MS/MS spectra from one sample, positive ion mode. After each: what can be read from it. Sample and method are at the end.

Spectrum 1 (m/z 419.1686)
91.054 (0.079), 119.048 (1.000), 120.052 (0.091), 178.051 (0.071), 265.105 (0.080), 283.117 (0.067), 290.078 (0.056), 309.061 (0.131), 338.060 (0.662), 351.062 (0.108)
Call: Fragments: 309.061 C14H13O8+, 265.105 C14H17O5+, 119.048 C8H7O+, 91.054 C7H7+. Best ion formula, uncertain: C22H27O8+. RT 8.4 min.

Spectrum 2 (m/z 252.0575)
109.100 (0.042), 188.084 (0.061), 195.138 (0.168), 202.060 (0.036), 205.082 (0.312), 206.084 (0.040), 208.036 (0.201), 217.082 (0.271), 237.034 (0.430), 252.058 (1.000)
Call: Unknown. RT 8.4 min.

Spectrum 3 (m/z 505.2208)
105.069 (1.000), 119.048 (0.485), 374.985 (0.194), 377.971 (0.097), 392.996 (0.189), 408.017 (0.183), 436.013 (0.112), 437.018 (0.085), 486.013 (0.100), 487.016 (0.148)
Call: By mass alone: 105.069 C8H9+. RT 9.2 min.

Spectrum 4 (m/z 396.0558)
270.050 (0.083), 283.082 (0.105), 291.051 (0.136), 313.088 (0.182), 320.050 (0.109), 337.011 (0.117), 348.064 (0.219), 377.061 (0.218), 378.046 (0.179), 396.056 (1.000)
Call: Losses from the precursor: H2O to 378.046. RT 8.4 min.

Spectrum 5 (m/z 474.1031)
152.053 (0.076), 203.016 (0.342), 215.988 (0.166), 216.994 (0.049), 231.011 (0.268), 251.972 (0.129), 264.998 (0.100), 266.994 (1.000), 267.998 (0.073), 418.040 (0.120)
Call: Formula candidates: C23H24NO6S2+ (100% of fragment height). Losses from the precursor: C4H8 to 418.040. RT 8.8 min.

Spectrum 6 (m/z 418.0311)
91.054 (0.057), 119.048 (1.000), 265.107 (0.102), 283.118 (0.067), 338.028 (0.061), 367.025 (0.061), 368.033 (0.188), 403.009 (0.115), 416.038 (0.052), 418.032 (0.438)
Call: Formula candidates: C19H13ClNO8+ (69% of fragment height); C18H13NO9P+ (69% of fragment height). By mass alone: 91.054 C7H7+. RT 8.1 min.

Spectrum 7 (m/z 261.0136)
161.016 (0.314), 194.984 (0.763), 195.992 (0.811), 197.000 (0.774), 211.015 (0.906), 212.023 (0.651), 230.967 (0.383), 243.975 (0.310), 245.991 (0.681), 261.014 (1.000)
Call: Formula candidates: C9H10O7P+ (60% of fragment height). RT 8.1 min.

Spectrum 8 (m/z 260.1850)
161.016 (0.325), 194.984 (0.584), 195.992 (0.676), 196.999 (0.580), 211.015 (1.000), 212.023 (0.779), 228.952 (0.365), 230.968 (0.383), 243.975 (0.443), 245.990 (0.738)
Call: Not annotated. RT 8.0 min.

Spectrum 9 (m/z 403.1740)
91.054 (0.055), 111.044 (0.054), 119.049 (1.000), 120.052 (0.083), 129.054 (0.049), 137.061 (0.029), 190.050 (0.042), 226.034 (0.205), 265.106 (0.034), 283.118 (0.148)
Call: Fragments: 283.118 C14H19O6+, 129.054 C6H9O3+, 119.049 C8H7O+, 111.044 C6H7O2+, 91.054 C7H7+. C22H27O7+; most likely C22H26O7 as [M+H]+. No structure assigned. Class: Benzene and substituted derivatives. RT 8.6 min.

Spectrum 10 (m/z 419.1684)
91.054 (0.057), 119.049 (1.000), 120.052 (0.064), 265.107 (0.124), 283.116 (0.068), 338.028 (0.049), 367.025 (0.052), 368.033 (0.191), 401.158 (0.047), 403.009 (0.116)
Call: Main product ions: 265.107 C14H17O5+, 119.049 C8H7O+. C22H27O8+; most likely C22H26O8 as [M+H]+. No structure assigned. RT 8.1 min.

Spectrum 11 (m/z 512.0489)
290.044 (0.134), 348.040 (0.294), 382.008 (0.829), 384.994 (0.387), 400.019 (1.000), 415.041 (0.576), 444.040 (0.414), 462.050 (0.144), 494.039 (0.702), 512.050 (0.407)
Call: Formula candidates: C25H16NNaO8P+ (100% of fragment height). Losses from the precursor: H2O to 494.039. RT 9.0 min.

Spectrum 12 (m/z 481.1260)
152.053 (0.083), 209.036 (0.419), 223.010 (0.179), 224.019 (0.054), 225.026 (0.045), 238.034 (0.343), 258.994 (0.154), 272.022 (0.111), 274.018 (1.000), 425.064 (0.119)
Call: Formula candidates: C21H25N2O9S+ (93% of fragment height). Losses from the precursor: C4H8 to 425.064. RT 8.8 min.

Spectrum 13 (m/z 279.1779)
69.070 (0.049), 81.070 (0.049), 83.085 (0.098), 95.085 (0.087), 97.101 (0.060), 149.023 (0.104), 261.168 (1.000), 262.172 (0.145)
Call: Formula candidates: C13H27O6+ (87% of fragment height). Top candidate: [M+H]+ of C13H26O6. Under C13H27O6+: fragments: 261.168 C13H25O5+, 95.085 C7H11+, 83.085 C6H11+. Losses from the precursor: H2O to 261.168. RT 8.6 min.

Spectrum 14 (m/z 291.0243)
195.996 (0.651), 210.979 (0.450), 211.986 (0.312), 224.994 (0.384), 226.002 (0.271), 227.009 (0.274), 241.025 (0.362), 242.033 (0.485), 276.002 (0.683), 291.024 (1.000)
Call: Formula candidates: C10H12FN2O3S2+ (100% of fragment height). Losses from the precursor: CH2O2 + H2O to 227.009. RT 8.1 min.

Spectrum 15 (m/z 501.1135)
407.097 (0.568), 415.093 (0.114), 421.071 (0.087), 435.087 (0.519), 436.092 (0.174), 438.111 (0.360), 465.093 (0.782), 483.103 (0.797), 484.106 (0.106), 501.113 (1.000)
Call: Formula candidates: C30H15F2N4O2+ (87% of fragment height); C23H20F2N4O5P+ (94% of fragment height). Losses from the precursor: H2O to 483.103, 2 H2O to 465.093. RT 9.0 min.

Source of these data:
Organism or sample type: Burkholderia cenocepacia
Mass spectrometer: impact II
Strain: J2315
Extract: ethyl acetate
Medium: M9 minimal medium
Method: positive mode, impact II
Genotype: wild type
Title: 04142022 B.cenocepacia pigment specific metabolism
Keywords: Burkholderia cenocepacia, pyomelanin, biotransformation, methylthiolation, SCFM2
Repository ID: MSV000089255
